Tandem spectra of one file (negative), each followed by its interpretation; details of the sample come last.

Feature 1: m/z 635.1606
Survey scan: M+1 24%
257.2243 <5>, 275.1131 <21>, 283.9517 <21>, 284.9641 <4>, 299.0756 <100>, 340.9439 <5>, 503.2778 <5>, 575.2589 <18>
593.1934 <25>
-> Tentative composition C29H31O16-. Eluted at 4193 s. Collision energy 35.

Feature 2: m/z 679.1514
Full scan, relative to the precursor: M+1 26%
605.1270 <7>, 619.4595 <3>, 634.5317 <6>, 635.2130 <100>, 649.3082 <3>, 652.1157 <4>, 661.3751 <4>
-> Tentative composition C30H31O18-. Some main peaks are unassigned, so the spectrum may be mixed. Eluted at 4240 s. Collision energy 35.

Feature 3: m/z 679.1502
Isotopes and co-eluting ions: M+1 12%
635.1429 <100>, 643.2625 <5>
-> Candidate ion formulas, none certain: C41H25F2N2O4S- 0.12. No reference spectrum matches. Eluted at 4074 s. Collision energy 35.

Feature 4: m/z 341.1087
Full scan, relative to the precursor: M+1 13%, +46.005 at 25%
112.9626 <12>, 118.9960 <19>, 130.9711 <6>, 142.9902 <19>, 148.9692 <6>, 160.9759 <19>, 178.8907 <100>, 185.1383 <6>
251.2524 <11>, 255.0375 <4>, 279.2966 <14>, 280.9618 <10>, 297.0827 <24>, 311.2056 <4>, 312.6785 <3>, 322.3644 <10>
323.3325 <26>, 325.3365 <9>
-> Tentative composition C12H21O11-. Some main peaks are unassigned, so the spectrum may be mixed. Eluted at 4409 s. Collision energy 35.

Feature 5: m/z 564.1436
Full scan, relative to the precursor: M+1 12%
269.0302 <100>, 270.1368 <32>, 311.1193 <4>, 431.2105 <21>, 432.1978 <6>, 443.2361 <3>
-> Composition C26H27O14-; not identified further. What was isolated is the M+1 isotope of that ion. Confidence 0.90. Eluted at 4376 s. Collision energy 35.

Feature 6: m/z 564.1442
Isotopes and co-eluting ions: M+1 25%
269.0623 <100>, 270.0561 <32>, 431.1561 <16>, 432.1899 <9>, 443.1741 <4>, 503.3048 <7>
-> Tentative composition C26H27O14-. What was isolated is the M+1 isotope of that ion. Eluted at 4565 s. Collision energy 35.

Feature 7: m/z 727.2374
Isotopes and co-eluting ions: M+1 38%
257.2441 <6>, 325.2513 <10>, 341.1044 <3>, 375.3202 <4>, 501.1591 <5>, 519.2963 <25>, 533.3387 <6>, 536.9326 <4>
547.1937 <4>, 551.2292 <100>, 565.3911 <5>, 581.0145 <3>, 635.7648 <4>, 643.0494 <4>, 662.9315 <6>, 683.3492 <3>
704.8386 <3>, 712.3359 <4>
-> Candidate ion formulas, none certain: C33H44O16P- 0.80. The first would be C33H45O16P as [M-H]-. If C33H44O16P-: peaks explained: 551.2292 C31H35O9-, 501.1591 C15H34O16P-. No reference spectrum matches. Eluted at 4375 s. Collision energy 35.

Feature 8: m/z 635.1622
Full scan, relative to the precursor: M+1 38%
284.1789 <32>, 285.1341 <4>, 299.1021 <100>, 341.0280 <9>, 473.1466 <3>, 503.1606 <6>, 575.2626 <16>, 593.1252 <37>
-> Candidate ion formulas, none certain: C37H26F3N2O3S- 0.38. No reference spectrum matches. Eluted at 4351 s. Collision energy 35.

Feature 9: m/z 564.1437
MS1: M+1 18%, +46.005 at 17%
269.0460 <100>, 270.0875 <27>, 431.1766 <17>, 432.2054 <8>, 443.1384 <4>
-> Tentative composition C26H27O14-. What was isolated is the M+1 isotope of that ion. Confidence 0.80. Eluted at 4178 s. Collision energy 35.

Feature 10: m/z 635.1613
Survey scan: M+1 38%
284.1041 <27>, 299.1137 <100> [C14H19O7-], 341.1496 <3>, 485.3342 <4>, 503.2278 <9>, 574.5245 <6>, 575.2253 <24>, 591.1301 <4>
593.2319 <29>, 617.2641 <4>
-> Tentative composition C29H31O16-. Confidence 0.66. Eluted at 4531 s. Collision energy 35.

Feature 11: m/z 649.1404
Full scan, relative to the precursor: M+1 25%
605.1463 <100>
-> Candidate ion formulas, none certain: C22H34O20P- 0.24. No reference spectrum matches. Eluted at 4169 s. Collision energy 35.

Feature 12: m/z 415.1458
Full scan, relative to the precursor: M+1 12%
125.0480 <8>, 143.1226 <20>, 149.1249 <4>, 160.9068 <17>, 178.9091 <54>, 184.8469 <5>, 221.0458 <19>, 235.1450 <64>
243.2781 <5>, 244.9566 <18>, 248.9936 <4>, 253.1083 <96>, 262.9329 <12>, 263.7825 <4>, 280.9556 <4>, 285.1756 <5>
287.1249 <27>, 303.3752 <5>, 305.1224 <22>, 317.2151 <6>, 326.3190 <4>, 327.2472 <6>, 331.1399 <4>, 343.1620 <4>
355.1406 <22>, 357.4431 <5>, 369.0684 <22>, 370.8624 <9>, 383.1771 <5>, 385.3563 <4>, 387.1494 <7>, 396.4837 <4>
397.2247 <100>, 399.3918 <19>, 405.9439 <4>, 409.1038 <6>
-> Tentative composition C15H27O13-. This ion alone may not settle the call. Some main peaks are unassigned, so the spectrum may be mixed. Eluted at 4324 s. Collision energy 35.

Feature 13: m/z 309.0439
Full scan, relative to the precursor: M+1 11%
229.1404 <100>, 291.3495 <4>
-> Composition C14H13O6S-; not identified further. A better scan would help confirm this. Some main peaks are unassigned, so the spectrum may be mixed. Eluted at 4180 s. Collision energy 35.

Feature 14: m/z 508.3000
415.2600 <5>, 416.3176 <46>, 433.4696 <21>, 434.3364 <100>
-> Tentative composition C28H43O8-. What was isolated is the M+1 isotope of that ion. Eluted at 4394 s. Collision energy 35.

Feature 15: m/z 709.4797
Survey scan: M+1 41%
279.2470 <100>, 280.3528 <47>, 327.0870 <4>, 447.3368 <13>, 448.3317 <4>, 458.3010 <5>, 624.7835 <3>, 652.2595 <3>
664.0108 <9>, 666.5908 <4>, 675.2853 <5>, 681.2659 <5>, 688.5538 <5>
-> Ion C40H70O8P-, likely [M-H]- of C40H71O8P; structure open. Likely class: Glycerophospholipids. A better scan would help confirm this. Confidence 0.93. Eluted at 4490 s. Collision energy 35.
Ranked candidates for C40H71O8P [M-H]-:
- CCCCCC=CCC=CCCCCCCCC(=O)OCC(COP(=O)(O)OC)OC(=O)CCCCCCCC=CCC=CCCCCC: 0.30
- CCCCC=CCC=CCCCCCCCC(=O)OCC(COP(=O)(O)OCC)OC(=O)CCCCCCCC=CCC=CCCCCC: 0.07
- CCCC=CCC=CCCCCCCCC(=O)OCC(COP(=O)(O)OCCC)OC(=O)CCCCCCCC=CCC=CCCCCC: 0.06
- none of these: 0.57

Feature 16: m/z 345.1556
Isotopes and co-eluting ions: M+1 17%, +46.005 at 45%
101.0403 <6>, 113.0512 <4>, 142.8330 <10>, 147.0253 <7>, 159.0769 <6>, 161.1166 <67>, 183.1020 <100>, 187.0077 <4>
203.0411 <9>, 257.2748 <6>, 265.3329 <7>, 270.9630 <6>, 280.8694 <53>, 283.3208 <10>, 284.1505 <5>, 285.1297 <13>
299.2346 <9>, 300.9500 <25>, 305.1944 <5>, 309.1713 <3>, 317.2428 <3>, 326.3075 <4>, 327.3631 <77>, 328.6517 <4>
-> Mass differences fit C6H10O5 to 183.1020. Formula: undetermined. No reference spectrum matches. Eluted at 4116 s. Collision energy 35.

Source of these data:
Listed for the study as a whole: Petroselinum crispum, blank sample
MS platform: LTQ-FT (Thermo Fisher Scientific)
Sample: cultivar: Paramount; organism: Petroselinum crispum; tissue: shoot; treatment: greenhouse grown, 15N labeled
Project: LC-MS analysis of parsley
